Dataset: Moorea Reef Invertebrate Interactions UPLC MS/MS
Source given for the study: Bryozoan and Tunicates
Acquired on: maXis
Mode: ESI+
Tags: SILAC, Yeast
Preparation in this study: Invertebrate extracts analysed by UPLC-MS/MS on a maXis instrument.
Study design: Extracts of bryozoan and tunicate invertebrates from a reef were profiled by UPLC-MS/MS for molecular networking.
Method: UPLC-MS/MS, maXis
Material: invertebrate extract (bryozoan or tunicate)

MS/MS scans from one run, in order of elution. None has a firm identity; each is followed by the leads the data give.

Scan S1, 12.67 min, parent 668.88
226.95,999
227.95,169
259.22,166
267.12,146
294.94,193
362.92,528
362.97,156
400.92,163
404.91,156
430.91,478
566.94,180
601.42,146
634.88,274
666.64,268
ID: Reads as inorganic or metal-containing ion.

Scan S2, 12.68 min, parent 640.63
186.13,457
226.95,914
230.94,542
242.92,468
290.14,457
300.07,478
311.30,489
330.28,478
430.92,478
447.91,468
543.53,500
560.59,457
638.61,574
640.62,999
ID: Reads as inorganic or metal-containing ion.

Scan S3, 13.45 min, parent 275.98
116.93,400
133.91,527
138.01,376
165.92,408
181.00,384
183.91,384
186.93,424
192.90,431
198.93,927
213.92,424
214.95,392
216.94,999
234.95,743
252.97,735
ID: Reads as inorganic or metal-containing ion.

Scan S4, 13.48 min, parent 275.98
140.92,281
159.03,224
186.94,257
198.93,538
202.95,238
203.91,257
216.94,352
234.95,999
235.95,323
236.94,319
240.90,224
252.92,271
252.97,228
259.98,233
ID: Reads as inorganic or metal-containing ion.

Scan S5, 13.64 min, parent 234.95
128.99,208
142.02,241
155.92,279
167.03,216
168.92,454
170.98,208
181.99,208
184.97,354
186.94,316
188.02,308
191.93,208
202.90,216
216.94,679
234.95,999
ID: Reads as inorganic or metal-containing ion.

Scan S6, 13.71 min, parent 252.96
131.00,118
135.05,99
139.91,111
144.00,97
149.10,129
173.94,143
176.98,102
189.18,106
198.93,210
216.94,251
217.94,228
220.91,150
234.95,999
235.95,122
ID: Reads as inorganic or metal-containing ion.

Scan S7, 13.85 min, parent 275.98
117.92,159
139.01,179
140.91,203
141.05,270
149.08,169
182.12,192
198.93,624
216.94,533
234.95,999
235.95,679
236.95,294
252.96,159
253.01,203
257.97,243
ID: Reads as inorganic or metal-containing ion.

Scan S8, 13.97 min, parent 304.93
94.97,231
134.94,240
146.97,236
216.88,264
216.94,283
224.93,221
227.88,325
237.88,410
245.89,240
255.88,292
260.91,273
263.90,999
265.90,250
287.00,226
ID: Reads as inorganic or metal-containing ion.

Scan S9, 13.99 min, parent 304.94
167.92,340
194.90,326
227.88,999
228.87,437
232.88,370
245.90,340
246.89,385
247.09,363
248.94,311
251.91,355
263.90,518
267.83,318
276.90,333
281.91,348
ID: Reads as inorganic or metal-containing ion.
